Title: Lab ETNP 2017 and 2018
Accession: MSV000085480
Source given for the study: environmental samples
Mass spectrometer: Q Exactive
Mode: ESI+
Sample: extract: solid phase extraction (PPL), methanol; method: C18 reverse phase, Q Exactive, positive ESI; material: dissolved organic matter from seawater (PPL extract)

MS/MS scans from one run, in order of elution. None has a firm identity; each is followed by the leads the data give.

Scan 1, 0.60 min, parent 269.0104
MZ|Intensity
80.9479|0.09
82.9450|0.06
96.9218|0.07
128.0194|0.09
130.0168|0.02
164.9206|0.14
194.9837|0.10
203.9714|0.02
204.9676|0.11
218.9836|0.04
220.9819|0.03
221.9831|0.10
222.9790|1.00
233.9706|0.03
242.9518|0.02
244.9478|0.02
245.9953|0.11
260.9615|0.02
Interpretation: Likely inorganic or metal-containing ion.

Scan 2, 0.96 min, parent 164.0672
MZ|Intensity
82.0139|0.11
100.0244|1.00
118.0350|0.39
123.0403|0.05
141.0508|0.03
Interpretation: Likely magnesium adduct ion: MgC6H10N3O+.

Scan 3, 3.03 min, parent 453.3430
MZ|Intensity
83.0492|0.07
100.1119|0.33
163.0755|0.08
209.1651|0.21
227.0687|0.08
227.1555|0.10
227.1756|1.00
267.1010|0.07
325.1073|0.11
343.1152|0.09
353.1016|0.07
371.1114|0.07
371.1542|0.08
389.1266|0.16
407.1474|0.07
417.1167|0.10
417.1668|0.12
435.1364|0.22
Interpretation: Ion formula probably C24H45N4O4+.
Assigned peaks: 227.1756 C12H23N2O2+ | 209.1651 C12H21N2O+ | 163.0755 C10H11O2+ | 100.1119 C6H14N+ | 83.0492 C5H7O+

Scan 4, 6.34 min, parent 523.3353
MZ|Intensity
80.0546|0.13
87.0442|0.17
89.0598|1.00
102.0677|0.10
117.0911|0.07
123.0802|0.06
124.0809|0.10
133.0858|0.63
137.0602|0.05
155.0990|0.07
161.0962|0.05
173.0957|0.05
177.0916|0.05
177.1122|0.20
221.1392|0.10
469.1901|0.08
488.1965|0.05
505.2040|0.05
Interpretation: Fragments with one fitting formula: 137.0602 C8H9O2+, 133.0858 C6H13O3+, 123.0802 C8H11O+, 117.0911 C6H13O2+, 89.0598 C4H9O2+, 87.0442 C4H7O2+. Ranked ion formulas (unconfirmed): C26H48N2NaO7+ (75% of fragment height). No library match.

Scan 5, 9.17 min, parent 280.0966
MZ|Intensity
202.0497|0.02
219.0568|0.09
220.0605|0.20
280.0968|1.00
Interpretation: Likely calcium adduct ion: CaC11H18N3O3+.

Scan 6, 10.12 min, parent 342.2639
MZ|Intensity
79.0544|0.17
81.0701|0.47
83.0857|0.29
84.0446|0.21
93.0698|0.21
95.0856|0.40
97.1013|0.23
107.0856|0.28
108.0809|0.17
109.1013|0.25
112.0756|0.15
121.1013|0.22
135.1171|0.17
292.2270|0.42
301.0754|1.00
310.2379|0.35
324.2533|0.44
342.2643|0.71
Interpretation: Ion formula C19H36NO4+; adduct and structure open.
Assigned peaks: 342.2643 C19H36NO4+ (precursor) | 324.2533 C19H34NO3+ (loss of H2O) | 310.2379 C18H32NO3+ (loss of CH4O) | 292.2270 C18H30NO2+ (loss of CH6O2) | 135.1171 C10H15+ | 121.1013 C9H13+ | 112.0756 C6H10NO+ | 109.1013 C8H13+ | 108.0809 C7H10N+ | 107.0856 C8H11+ | 97.1013 C7H13+ | 95.0856 C7H11+ | 93.0698 C7H9+ | 84.0446 C4H6NO+ | 83.0857 C6H11+ | 81.0701 C6H9+ | 79.0544 C6H7+

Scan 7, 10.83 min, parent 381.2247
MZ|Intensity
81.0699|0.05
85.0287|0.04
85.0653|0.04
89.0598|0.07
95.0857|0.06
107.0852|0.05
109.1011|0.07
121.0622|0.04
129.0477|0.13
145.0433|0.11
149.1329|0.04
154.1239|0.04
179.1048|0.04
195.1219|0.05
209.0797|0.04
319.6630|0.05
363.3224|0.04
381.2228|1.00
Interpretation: C19H34NaO6+; most likely C19H34O6 as [M+Na]+. No structure assigned. Another ion of the same compound would help confirm this.
Assigned peaks: 381.2228 C19H34NaO6+ (precursor) | 195.1219 C8H19O5+ (loss of C11H15NaO) | 179.1048 C9H16NaO2+ | 149.1329 C11H17+ | 121.0622 C6H10NaO+ | 109.1011 C8H13+ | 107.0852 C8H11+ | 95.0857 C7H11+ | 89.0598 C4H9O2+ | 85.0653 C5H9O+ | 85.0287 C4H5O2+ | 81.0699 C6H9+

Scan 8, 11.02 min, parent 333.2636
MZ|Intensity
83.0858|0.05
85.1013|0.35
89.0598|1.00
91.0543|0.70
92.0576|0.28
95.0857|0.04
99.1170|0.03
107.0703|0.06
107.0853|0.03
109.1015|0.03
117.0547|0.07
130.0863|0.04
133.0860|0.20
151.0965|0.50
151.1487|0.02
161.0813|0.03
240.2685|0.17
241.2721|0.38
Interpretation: C18H37O5+; most likely C18H36O5 as [M+H]+. No structure assigned. A better scan would help confirm this.
Assigned peaks: 151.0965 C6H15O4+ (loss of C12H22O) | 117.0547 C5H9O3+ | 107.0703 C4H11O3+ | 95.0857 C7H11+ | 91.0543 C7H7+ | 85.1013 C6H13+ | 83.0858 C6H11+

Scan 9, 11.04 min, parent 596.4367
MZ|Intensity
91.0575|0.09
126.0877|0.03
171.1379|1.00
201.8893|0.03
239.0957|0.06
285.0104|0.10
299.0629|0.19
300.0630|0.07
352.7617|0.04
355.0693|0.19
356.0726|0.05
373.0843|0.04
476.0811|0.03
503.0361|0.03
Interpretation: [M+NH4]+ of C30H58O10; a weak lead is CCCCCCCC(=O)OCCOCCOCCOCCOCCOCCOCCOC(=O)CCCCCCC or something close to it.
Assigned peaks: 171.1379 C10H19O2+
Possible structures for C30H58O10 [M+NH4]+ (probability): 0.20 CCCCCCCC(=O)OCCOCCOCCOCCOCCOCCOCCOC(=O)CCCCCCC | 0.17 CCCCCCCC(=O)OCCOCCOCCOCCOCCOCCOCCOC(=O)C(CC)CCCC | 0.11 CCCCC(CC)C(=O)OCCOCCOCCOCCOCCOCCOCCOC(=O)C(CC)CCCC | 0.52 not listed

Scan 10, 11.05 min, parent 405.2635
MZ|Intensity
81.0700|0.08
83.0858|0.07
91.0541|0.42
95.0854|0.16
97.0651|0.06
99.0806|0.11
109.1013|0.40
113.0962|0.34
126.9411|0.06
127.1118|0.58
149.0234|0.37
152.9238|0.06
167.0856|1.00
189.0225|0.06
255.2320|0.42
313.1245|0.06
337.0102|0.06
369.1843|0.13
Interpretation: C24H37O5+; most likely C24H36O5 as [M+H]+. No structure assigned.
Assigned peaks: 255.2320 C16H31O2+ (loss of C8H6O3) | 167.0856 C13H11+ | 149.0234 C8H5O3+ | 127.1118 C8H15O+ | 113.0962 C7H13O+ | 109.1013 C8H13+ | 99.0806 C6H11O+ | 97.0651 C6H9O+ | 95.0854 C7H11+ | 91.0541 C7H7+ | 83.0858 C6H11+ | 81.0700 C6H9+

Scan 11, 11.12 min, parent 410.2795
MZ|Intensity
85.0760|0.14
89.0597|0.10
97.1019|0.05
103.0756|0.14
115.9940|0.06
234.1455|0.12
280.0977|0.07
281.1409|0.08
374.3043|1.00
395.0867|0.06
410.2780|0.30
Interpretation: Losses from the precursor: HCl to 374.3043. Fragments with one fitting formula: 103.0756 C5H11O2+, 89.0597 C4H9O2+, 85.0760 C4H9N2+. Formula: undetermined. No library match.

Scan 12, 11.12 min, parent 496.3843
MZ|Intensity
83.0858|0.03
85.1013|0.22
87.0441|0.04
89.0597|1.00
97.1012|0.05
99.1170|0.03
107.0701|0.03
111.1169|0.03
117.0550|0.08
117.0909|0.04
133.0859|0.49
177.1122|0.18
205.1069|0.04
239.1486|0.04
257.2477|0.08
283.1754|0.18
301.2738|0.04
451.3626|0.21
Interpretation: C25H54NO8+; most likely C25H50O8 as [M+NH4]+. No structure assigned. Likely class: Carboxylic acids and derivatives.
Assigned peaks: 451.3626 C24H51O7+ (loss of CH3NO) | 283.1754 C12H27O7+ | 257.2477 C16H33O2+ | 177.1122 C8H17O4+ | 133.0859 C6H13O3+ | 117.0550 C5H9O3+ | 97.1012 C7H13+ | 89.0597 C4H9O2+ | 85.1013 C6H13+
Possible structures for C25H50O8 [M+NH4]+ (probability): 0.16 CCCCCCCCCCCCOCCOCCOCCOCCOCCOCCOC=O (in silico) | 0.84 not listed

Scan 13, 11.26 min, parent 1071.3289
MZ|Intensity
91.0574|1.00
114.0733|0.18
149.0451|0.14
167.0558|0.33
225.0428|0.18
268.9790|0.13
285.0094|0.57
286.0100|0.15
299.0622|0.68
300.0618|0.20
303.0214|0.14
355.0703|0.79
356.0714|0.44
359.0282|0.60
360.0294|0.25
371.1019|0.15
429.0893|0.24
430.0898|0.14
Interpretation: Likely siloxane background ion.

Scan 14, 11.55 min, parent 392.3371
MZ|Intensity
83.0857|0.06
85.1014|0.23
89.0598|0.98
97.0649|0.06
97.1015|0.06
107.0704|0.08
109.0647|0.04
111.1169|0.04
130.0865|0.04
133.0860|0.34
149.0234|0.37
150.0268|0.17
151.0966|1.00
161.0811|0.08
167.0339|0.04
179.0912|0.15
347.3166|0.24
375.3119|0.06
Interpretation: Ion formula probably C21H46NO5+.
Assigned peaks: 375.3119 C21H43O5+ (loss of NH3) | 347.3166 C20H43O4+ (loss of CH3NO) | 179.0912 C7H15O5+ | 161.0811 C7H13O4+ | 151.0966 C6H15O4+ | 109.0647 C7H9O+ | 107.0704 C4H11O3+ | 97.1015 C7H13+ | 97.0649 C6H9O+ | 85.1014 C6H13+ | 83.0857 C6H11+
Possible structures for C21H42O5 [M+NH4]+ (probability): 0.16 CCCCCCCCCCCCCCOCCOCCOCCOC=O (in silico) | 0.84 not listed

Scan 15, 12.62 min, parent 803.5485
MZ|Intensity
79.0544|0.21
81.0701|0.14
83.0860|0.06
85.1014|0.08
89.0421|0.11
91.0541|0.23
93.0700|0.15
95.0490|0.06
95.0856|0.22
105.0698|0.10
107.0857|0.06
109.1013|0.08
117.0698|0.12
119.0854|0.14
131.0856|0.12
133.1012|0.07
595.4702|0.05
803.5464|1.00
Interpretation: Fragments with one fitting formula: 133.1012 C10H13+, 131.0856 C10H11+, 119.0854 C9H11+, 117.0698 C9H9+, 109.1013 C8H13+, 107.0857 C8H11+, 105.0698 C8H9+, 95.0856 C7H11+, 95.0490 C6H7O+, 93.0700 C7H9+, 91.0541 C7H7+, 85.1014 C6H13+, 83.0860 C6H11+, 81.0701 C6H9+, 79.0544 C6H7+. Formula: undetermined. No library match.
